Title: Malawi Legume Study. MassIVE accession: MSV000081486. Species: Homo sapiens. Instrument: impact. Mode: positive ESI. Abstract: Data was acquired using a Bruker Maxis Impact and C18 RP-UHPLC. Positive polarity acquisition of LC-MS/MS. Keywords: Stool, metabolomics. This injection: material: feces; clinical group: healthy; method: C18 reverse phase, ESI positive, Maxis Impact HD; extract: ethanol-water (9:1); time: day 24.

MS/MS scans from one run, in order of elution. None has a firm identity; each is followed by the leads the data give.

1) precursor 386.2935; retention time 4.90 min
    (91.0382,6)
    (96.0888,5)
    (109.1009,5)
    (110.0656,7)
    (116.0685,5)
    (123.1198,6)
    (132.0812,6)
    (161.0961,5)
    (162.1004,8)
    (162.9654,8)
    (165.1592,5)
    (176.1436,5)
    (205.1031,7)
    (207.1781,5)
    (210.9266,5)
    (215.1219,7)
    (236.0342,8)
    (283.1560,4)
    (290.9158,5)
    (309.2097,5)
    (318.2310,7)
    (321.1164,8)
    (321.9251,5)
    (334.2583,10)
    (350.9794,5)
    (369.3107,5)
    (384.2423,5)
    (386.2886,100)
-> Best ion formula, uncertain: C21H40NO5+. A better scan would help confirm this.

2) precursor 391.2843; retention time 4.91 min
    (119.0851,8) "C9H11+"
    (121.1002,4) "C9H13+"
    (133.1019,5) "C10H13+"
    (135.1175,6) "C10H15+"
    (145.1033,6)
    (147.1149,6)
    (149.1305,4)
    (159.1166,8) "C12H15+"
    (191.1332,4)
    (199.1507,4)
    (203.1422,5) "C14H19O+ (loss of C10H20O3)"
    (319.2435,6) "C24H31+ (loss of H8O4)"
    (337.2527,34) "C24H33O+ (loss of 3 H2O)"
    (338.2604,6)
    (348.9994,5)
    (355.2634,100) "C24H35O2+ (loss of 2 H2O)"
    (356.2660,31)
    (357.2737,5)
    (373.2723,64) "C24H37O3+ (loss of H2O)"
    (374.2773,17)
    (391.2821,5) "C24H39O4+ precursor"
-> [M+H]+ of C24H38O4; best candidate, uncertain: 12-Ketolithocholic acid, CC(CCC(=O)O)C1CCC2C3CCC4CC(O)CCC4(C)C3CC(=O)C12C. Class: Steroids and steroid derivatives. (p = 0.57).
Structure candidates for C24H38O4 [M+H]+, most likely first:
12-Ketolithocholic acid, CC(CCC(=O)O)C1CCC2C3CCC4CC(O)CCC4(C)C3CC(=O)C12C: 0.57
CC(CCC(=O)O)C1CCC2C3CCC4CCCCC4(C)C3C(=O)C(O)C12C: 0.07
3beta-Hydroxy-11-oxo-5beta-cholan-24-oic Acid, CC(CCC(=O)O)C1CCC2C3CCC4CC(O)CCC4(C)C3C(=O)CC12C: 0.04
3a,7k-chenodeoxy-cholic-acid, CC(CCC(=O)O)C1CCC2C3C(=O)CC4CC(O)CCC4(C)C3CCC12C: 0.04
7beta-Hydroxy-12-oxo-5beta-cholan-24-oic Acid, CC(CCC(=O)O)C1CCC2C3C(O)CC4CCCCC4(C)C3CC(=O)C12C: 0.04
something else: 0.24

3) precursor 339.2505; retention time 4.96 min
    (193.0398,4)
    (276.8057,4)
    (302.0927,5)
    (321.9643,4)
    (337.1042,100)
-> Best ion formula, uncertain: C18H36NaO4+. A better scan would help confirm this. Much of the strong signal is not assigned to this ion.

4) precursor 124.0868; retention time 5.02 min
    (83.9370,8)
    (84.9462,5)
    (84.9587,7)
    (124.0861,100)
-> Likely formula C6H9N3 ([M+H]+, ion C6H10N3+).

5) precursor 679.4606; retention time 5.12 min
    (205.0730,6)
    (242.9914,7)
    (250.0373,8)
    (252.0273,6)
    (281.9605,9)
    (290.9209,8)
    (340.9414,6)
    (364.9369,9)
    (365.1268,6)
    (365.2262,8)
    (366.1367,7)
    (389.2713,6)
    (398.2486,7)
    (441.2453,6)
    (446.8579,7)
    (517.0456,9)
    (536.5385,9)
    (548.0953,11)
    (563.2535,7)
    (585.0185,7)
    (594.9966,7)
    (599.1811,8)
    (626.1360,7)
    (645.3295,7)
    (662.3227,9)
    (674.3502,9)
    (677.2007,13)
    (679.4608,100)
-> Best ion formula, uncertain: C33H68NaO12+. This ion alone may not settle the call.

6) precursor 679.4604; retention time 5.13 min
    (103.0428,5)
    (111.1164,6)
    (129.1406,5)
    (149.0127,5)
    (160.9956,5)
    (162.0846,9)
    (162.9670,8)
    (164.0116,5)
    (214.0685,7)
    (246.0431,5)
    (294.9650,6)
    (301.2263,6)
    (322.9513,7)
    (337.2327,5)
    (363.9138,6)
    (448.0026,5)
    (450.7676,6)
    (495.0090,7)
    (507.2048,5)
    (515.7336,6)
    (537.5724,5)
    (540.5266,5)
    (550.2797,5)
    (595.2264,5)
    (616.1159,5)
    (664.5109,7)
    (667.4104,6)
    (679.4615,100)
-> Best ion formula, uncertain: C33H68NaO12+. This ion alone may not settle the call.

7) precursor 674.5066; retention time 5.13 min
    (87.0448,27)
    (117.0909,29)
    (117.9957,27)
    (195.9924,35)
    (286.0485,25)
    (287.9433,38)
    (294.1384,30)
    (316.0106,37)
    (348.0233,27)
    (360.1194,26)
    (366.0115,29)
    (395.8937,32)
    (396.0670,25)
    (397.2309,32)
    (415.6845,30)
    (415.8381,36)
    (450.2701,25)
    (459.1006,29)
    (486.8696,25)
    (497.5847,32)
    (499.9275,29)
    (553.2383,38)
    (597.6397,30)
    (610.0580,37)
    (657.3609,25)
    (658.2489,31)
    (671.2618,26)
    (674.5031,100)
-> Best ion formula, uncertain: C33H72NO12+. A better scan would help confirm this. Much of the strong signal is not assigned to this ion.

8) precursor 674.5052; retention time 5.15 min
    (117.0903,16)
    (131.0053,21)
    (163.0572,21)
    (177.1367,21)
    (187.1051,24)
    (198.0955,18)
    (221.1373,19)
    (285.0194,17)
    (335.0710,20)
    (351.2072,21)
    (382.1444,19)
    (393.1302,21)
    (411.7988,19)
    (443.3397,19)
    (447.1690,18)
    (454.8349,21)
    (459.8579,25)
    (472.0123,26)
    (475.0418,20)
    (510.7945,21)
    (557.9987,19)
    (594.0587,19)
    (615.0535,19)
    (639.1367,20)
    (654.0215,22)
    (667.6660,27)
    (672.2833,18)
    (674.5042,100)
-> Best ion formula, uncertain: C33H72NO12+. A better scan would help confirm this. Much of the strong signal is not assigned to this ion.

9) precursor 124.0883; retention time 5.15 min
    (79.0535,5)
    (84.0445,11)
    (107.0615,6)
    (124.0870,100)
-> Likely formula C6H9N3 ([M+H]+, ion C6H10N3+).

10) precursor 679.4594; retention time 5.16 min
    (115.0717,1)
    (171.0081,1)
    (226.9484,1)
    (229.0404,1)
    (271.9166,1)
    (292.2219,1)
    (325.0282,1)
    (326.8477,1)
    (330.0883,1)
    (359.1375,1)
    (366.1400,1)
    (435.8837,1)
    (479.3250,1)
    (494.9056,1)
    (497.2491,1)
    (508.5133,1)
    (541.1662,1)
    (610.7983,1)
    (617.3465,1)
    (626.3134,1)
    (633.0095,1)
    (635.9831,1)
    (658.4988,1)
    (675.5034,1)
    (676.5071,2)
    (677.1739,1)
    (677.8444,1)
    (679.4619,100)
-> Best ion formula, uncertain: C33H68NaO12+. This ion alone may not settle the call.

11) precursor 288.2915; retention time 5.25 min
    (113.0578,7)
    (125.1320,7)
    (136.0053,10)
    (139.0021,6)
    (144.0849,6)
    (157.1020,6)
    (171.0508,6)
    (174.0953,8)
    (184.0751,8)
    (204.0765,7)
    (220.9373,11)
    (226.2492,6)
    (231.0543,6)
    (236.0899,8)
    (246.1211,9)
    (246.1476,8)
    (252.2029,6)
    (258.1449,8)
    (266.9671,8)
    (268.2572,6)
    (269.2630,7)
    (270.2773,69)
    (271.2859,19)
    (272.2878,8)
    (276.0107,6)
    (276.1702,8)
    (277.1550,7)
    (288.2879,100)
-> Best ion formula, uncertain: C17H38NO2+.

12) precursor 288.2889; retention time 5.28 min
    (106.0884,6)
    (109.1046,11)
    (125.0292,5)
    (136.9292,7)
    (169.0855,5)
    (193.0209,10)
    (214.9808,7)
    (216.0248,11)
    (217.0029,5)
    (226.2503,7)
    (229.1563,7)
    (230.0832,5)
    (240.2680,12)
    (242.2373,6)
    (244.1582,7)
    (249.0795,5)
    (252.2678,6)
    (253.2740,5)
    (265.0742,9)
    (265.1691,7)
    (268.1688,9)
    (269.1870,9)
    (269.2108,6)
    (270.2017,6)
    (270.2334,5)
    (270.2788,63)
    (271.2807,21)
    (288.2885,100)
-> Best ion formula, uncertain: C17H38NO2+.

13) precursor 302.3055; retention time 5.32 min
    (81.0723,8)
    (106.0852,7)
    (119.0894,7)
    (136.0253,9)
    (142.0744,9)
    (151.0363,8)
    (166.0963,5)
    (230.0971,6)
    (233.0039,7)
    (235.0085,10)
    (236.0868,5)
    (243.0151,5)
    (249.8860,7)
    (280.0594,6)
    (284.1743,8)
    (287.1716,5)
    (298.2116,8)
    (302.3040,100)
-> Best ion formula, uncertain: C18H40NO2+.

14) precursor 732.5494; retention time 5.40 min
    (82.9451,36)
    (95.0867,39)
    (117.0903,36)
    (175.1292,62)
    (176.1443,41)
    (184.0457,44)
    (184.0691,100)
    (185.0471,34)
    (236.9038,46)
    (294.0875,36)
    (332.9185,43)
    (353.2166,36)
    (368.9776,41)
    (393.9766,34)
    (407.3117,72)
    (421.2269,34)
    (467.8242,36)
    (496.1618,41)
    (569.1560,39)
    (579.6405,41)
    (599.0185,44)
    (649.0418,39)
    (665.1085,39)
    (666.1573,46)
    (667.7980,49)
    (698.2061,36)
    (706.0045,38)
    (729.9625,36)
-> Best ion formula, uncertain: C36H78NO13+. A better scan would help confirm this. Much of the strong signal is not assigned to this ion.

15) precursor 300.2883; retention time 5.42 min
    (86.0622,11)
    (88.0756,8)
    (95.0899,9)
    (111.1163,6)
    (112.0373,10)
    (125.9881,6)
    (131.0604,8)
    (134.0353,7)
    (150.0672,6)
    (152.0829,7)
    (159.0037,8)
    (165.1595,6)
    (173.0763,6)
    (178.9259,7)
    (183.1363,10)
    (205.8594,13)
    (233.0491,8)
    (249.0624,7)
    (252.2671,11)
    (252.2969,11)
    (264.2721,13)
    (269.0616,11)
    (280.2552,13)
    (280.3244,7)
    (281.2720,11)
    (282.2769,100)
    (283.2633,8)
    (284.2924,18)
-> Ion formula C18H38NO2+; adduct and structure open.

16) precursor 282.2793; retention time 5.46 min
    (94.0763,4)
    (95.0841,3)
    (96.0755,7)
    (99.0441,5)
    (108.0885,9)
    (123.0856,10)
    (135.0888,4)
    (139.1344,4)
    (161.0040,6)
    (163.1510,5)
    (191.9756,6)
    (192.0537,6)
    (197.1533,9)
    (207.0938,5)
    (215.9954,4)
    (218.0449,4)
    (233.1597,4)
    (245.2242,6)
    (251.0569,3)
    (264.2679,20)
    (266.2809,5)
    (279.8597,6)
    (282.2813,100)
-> Best ion formula, uncertain: C18H36NO+.

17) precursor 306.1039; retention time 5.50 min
    (74.9960,1)
    (99.8708,1)
    (108.0572,4)
    (117.9892,1)
    (125.9910,1)
    (136.0872,4) "C7H10N3+ (loss of C4H11O3PS)"
    (142.9920,3)
    (151.0278,2) "C3H8N2O3P+ (loss of C8H13NS)"
    (151.0946,1)
    (164.1187,14)
    (165.1187,2)
    (175.0308,1)
    (179.0581,1) "C5H12N2O3P+ (loss of C6H9NS)"
    (207.0912,3)
    (211.1312,1)
    (221.1191,1)
    (250.0392,1) "C7H13N3O3PS+ (loss of C4H8)"
    (273.2778,1)
    (274.0766,2)
    (275.0861,1)
    (278.0819,2)
    (279.9783,1)
    (283.0909,1)
    (288.1066,1)
    (289.1361,1)
    (291.2616,1)
    (292.0892,1) "C10H19N3O3PS+ (loss of CH2)"
    (306.1035,100) "C11H21N3O3PS+ precursor"
-> [M+H]+ of C11H20N3O3PS, probably CCN(CC)c1nc(C)cc(OP(=S)(OC)OC)n1. (p = 0.82).
Structure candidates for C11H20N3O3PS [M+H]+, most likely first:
CCN(CC)c1nc(C)cc(OP(=S)(OC)OC)n1: 0.82
CCN(CC)c1ncc(C)c(OP(=S)(OC)OC)n1: 0.03
something else: 0.15

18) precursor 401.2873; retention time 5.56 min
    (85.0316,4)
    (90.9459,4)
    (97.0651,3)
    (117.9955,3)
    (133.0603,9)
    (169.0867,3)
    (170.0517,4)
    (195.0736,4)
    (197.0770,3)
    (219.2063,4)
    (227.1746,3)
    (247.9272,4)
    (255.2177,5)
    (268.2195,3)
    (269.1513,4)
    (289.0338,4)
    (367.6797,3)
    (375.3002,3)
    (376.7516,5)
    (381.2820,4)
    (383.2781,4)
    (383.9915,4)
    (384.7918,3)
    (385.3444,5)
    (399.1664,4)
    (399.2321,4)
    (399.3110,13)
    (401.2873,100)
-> Neutral losses: H2O to 383.2781, HF to 381.2820. No formula scored well. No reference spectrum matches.

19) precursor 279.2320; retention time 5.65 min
    (81.0703,65) "C6H9+ (loss of C12H22O2)"
    (83.0857,8) "C6H11+ (loss of C12H20O2)"
    (95.0856,48) "C7H11+ (loss of C11H20O2)"
    (96.0897,8)
    (97.1008,12) "C7H13+ (loss of C11H18O2)"
    (105.0630,5)
    (107.0824,8)
    (109.1007,65) "C8H13+ (loss of C10H18O2)"
    (111.1021,5)
    (119.0136,5)
    (119.0869,6) "C9H11+ (loss of C9H20O2)"
    (121.1006,20) "C9H13+ (loss of C9H18O2)"
    (123.1172,50) "C9H15+ (loss of C9H16O2)"
    (135.1191,8)
    (137.1319,13) "C10H17+ (loss of C8H14O2)"
    (151.1124,7) "C10H15O+ (loss of C8H16O)"
    (151.1496,8)
    (161.1349,9)
    (163.1140,7)
    (165.1278,11) "C11H17O+ (loss of C7H14O)"
    (195.1336,5)
    (209.1594,5)
    (223.1728,8)
    (224.1839,6)
    (237.1829,7)
    (246.1074,6)
    (261.2239,21)
    (279.2305,100) "C18H31O2+ precursor"
-> Likely the lipid FA 18:3 (C18H30O2, [M+H]+). (p = 0.79)
